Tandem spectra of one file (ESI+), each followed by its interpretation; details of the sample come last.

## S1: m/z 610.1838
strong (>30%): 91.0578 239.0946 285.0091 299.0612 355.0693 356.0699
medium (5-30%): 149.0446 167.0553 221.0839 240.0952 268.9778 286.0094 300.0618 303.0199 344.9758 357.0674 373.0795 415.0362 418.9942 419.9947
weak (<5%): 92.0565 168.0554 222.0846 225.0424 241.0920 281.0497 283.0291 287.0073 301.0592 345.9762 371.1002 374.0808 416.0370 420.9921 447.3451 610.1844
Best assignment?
Reads as siloxane background ion. Observed at 5.5 min.

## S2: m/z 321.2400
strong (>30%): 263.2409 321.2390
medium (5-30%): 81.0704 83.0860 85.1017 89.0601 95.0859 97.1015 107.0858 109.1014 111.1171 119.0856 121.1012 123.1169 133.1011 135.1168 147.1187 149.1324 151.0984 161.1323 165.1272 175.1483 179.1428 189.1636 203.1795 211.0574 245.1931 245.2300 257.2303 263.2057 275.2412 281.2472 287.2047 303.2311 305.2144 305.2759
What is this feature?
Losses from the precursor: H2O to 303.2311. Fragments with one fitting formula: 123.1169 C9H15+, 121.1012 C9H13+, 119.0856 C9H11+, 111.1171 C8H15+, 109.1014 C8H13+, 107.0858 C8H11+, 97.1015 C7H13+, 95.0859 C7H11+, 89.0601 C4H9O2+, 85.1017 C6H13+, 83.0860 C6H11+, 81.0704 C6H9+. Often a marker: 89.0601 (polyethylene glycol unit); isomers are possible. Observed at 5.3 min.

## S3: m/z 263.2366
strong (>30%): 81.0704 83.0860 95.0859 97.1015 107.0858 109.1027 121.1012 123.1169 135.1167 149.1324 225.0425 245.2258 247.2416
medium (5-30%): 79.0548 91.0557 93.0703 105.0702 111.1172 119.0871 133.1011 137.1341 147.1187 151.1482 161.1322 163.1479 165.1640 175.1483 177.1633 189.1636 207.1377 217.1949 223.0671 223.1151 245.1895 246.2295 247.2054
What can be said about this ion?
Losses from the precursor: H2O to 245.2258, C2H6O to 217.1949. Fragments with one fitting formula: 165.1640 C12H21+, 163.1479 C12H19+, 161.1322 C12H17+, 151.1482 C11H19+, 149.1324 C11H17+, 135.1167 C10H15+, 133.1011 C10H13+, 123.1169 C9H15+, 121.1012 C9H13+, 111.1172 C8H15+, 107.0858 C8H11+, 105.0702 C8H9+, 97.1015 C7H13+, 95.0859 C7H11+, 93.0703 C7H9+, 83.0860 C6H11+, 81.0704 C6H9+, 79.0548 C6H7+. Observed at 5.4 min.

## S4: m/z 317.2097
strong (>30%): 301.1796 [C17H26NaO3+] 317.2092 [C18H30NaO3+ (precursor)]
medium (5-30%): 109.1015 [C8H13+] 123.1168 [C9H15+] 129.0546 [C6H9O3+] 185.0294 231.1377 271.2049 [C17H28NaO+] 283.1737 299.2052 302.1831
weak (<5%): 81.0704 83.0860 95.0859 [C7H11+] 97.1025 107.0869 119.0859 121.1012 133.1014 135.1169 143.0700 147.0804 147.1187 171.0139 173.1328 179.0699 189.0779 189.1274 241.1833 255.1739 259.1689 273.1879 273.2253 277.2183 285.1859 300.2086
Annotation?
Likely formula C18H30O3 ([M+Na]+, ion C18H30NaO3+). Observed at 5.3 min.

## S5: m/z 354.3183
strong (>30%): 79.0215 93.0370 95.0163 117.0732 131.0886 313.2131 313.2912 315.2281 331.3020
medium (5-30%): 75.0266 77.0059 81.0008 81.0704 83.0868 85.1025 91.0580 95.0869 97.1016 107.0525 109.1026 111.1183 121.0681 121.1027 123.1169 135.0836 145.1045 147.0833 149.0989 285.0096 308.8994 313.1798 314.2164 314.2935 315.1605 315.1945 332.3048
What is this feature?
Fragments with one fitting formula: 123.1169 C9H15+, 97.1016 C7H13+, 81.0704 C6H9+. Observed at 5.5 min.

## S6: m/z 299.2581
strong (>30%): 81.0704 [C6H9+] 83.0860 [C6H11+] 95.0859 [C7H11+] 97.1015 [C7H13+] 109.1013 [C8H13+] 111.1170 [C8H15+] 123.1168 [C9H15+] 245.2259 [C18H29+] 263.2365 [C18H31O+] 283.2622
medium (5-30%): 85.0652 [C5H9O+] 85.1016 [C6H13+] 93.0703 [C7H9+] 105.0700 [C8H9+] 107.0857 [C8H11+] 119.0856 [C9H11+] 121.1012 [C9H13+] 125.0961 [C8H13O+] 125.1324 [C9H17+] 133.1011 [C10H13+] 135.1166 [C10H15+] 137.0959 [C9H13O+] 137.1323 [C10H17+] 147.1165 [C11H15+] 149.1323 [C11H17+] 151.1115 [C10H15O+] 151.1479 [C11H19+] 161.1322 [C12H17+] 163.1478 [C12H19+] 165.1271 175.1478 246.2290 253.2521 [C17H33O+] 272.2939 282.2784 284.2662
Identity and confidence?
Ion formula C18H35O3+; adduct and structure open. Observed at 5.6 min.

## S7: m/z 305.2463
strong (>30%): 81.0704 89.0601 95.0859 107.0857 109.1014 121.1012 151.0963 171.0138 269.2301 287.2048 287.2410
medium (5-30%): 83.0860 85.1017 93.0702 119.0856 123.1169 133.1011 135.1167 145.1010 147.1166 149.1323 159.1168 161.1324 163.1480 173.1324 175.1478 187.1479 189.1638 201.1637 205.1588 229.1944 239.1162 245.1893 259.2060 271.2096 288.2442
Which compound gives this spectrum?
Losses from the precursor: C2H6O to 259.2060. Fragments with one fitting formula: 173.1324 C13H17+, 163.1480 C12H19+, 161.1324 C12H17+, 159.1168 C12H15+, 149.1323 C11H17+, 147.1166 C11H15+, 145.1010 C11H13+, 135.1167 C10H15+, 133.1011 C10H13+, 123.1169 C9H15+, 121.1012 C9H13+, 119.0856 C9H11+, 109.1014 C8H13+, 107.0857 C8H11+, 95.0859 C7H11+, 93.0702 C7H9+, 89.0601 C4H9O2+, 85.1017 C6H13+, 83.0860 C6H11+, 81.0704 C6H9+. Often a marker: 89.0601 (polyethylene glycol unit); isomers are possible. Observed at 5.4 min.

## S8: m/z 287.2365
strong (>30%): 171.0137 247.2052 [C17H27O+] 253.1945 [C19H25+] 269.2472 271.2051 [C19H27O+] 287.2361 [C20H31O+ (precursor)]
medium (5-30%): 81.0703 [C6H9+] 83.0860 [C6H11+] 85.1016 [C6H13+] 95.0859 [C7H11+] 97.1015 [C7H13+] 107.0857 [C8H11+] 109.1013 [C8H13+] 111.1170 [C8H15+] 119.0857 [C9H11+] 121.1013 [C9H13+] 123.1168 [C9H15+] 133.1011 [C10H13+] 135.1166 [C10H15+] 145.1009 [C11H13+] 153.0031 155.0188 159.1166 [C12H15+] 171.1377 173.1321 [C13H17+] 199.1479 [C15H19+] 201.1634 [C15H21+] 203.1273 211.1479 229.1946 [C17H25+] 239.1125 243.2104 [C18H27+] 248.2086 269.2243 270.2516 272.2081
What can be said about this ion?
Ion formula C20H31O+; adduct and structure open. Observed at 5.5 min.

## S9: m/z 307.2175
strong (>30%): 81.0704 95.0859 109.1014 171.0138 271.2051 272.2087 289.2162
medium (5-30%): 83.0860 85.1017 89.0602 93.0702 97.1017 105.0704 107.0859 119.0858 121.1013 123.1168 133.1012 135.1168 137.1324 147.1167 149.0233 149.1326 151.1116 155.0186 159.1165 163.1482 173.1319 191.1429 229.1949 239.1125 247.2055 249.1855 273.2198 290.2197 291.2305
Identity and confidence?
Fragments with one fitting formula: 173.1319 C13H17+, 163.1482 C12H19+, 159.1165 C12H15+, 149.1326 C11H17+, 147.1167 C11H15+, 137.1324 C10H17+, 135.1168 C10H15+, 133.1012 C10H13+, 123.1168 C9H15+, 121.1013 C9H13+, 119.0858 C9H11+, 109.1014 C8H13+, 107.0859 C8H11+, 105.0704 C8H9+, 97.1017 C7H13+, 95.0859 C7H11+, 93.0702 C7H9+, 89.0602 C4H9O2+, 85.1017 C6H13+, 83.0860 C6H11+, 81.0704 C6H9+. Observed at 5.4 min.

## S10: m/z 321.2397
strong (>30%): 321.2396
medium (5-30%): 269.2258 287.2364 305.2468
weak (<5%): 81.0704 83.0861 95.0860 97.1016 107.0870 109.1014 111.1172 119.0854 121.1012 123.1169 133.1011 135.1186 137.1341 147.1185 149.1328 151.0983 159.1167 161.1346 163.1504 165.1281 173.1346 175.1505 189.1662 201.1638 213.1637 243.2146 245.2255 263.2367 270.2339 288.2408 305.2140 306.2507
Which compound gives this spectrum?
Tentative composition C18H34NaO3+. Observed at 5.5 min.

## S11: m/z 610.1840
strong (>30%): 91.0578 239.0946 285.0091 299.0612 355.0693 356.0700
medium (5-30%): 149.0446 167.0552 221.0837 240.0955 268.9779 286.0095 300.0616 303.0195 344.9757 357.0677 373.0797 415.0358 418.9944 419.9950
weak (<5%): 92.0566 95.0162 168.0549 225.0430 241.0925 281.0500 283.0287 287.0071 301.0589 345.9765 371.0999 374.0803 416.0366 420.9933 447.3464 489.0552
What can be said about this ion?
Reads as siloxane background ion. Observed at 5.5 min.

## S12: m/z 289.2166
strong (>30%): 171.0137 271.2044 289.2154 [C19H29O2+ (precursor)]
medium (5-30%): 81.0704 [C6H9+] 85.0652 [C5H9O+] 95.0859 [C7H11+] 105.0712 107.0857 [C8H11+] 109.1014 [C8H13+] 119.0856 [C9H11+] 121.1012 [C9H13+] 123.1168 [C9H15+] 127.0754 [C7H11O2+] 133.0647 [C9H9O+] 133.1010 [C10H13+] 135.1166 [C10H15+] 145.1010 [C11H13+] 147.1165 [C11H15+] 149.1324 [C11H17+] 153.0032 155.0189 159.1167 [C12H15+] 161.1323 [C12H17+] 165.1270 [C11H17O+] 171.1165 [C13H15+] 173.1322 [C13H17+] 189.1272 [C13H17O+] 201.1635 [C15H21+] 213.1637 [C16H21+] 229.1946 [C17H25+] 235.2052 [C16H27O+] 239.1125 243.2105 [C18H27+] 253.1978 272.2125 [C19H28O+•] 273.2250
Annotation?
Ion formula C19H29O2+; adduct and structure open. Observed at 5.3 min.

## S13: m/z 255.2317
strong (>30%): 81.0704 [C6H9+] 83.0860 [C6H11+] 85.1016 [C6H13+] 93.0703 [C7H9+] 95.0859 [C7H11+] 97.0651 [C6H9O+] 97.1015 [C7H13+] 107.0857 [C8H11+] 109.1014 [C8H13+] 121.1012 [C9H13+] 123.1168 [C9H15+] 125.0961 [C8H13O+] 135.1167 [C10H15+] 139.1116 [C9H15O+] 149.1323 163.1479 173.1322 219.2104 [C16H27+] 237.2208 [C16H29O+] 255.2319 [C16H31O2+ (precursor)]
medium (5-30%): 79.0547 [C6H7+] 85.0653 [C5H9O+] 99.0807 [C6H11O+] 111.0806 [C7H11O+] 111.1170 [C8H15+] 115.0755 [C6H11O2+] 131.0854 137.1323 [C10H17+] 153.1271 [C10H17O+] 167.1427 [C11H19O+] 174.1358 177.1635 [C13H21+] 181.1584 [C12H21O+] 185.1323 220.2139 238.2244
What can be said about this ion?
Ion formula C16H31O2+; adduct and structure open. Observed at 5.5 min.

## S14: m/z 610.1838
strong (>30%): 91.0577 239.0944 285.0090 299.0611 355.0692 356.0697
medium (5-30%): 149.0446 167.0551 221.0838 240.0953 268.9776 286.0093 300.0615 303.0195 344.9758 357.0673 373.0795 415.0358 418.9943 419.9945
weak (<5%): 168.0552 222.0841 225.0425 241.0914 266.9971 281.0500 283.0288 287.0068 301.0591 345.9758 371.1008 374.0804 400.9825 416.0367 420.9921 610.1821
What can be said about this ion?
Reads as siloxane background ion. Observed at 5.6 min.

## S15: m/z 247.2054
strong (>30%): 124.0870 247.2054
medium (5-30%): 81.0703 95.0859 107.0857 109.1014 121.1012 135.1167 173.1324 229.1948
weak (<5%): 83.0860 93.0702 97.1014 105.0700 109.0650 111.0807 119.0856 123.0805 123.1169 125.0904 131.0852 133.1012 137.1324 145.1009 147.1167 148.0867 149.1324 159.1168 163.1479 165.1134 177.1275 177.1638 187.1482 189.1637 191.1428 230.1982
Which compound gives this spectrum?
Ion formula C17H27O+; adduct and structure open. Observed at 5.5 min.

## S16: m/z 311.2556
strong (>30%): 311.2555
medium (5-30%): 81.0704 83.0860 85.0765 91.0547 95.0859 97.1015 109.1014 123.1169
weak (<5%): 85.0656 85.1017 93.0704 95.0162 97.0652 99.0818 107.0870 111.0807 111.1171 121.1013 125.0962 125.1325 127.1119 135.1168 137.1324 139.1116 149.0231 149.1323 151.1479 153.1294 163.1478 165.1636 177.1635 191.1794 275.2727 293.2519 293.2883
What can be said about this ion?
Fragments with one fitting formula: 111.1171 C8H15+, 111.0807 C7H11O+, 109.1014 C8H13+, 97.1015 C7H13+, 97.0652 C6H9O+, 95.0859 C7H11+, 93.0704 C7H9+, 91.0547 C7H7+, 85.1017 C6H13+, 85.0765 C4H9N2+, 85.0656 C5H9O+, 83.0860 C6H11+, 81.0704 C6H9+. Often a marker: 91.0547 (benzyl or tropylium); isomers are possible. Observed at 5.6 min.

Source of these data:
Instrument: Q Exactive
Run type: blank
Dataset: MS Human Habitat Group 4
Repository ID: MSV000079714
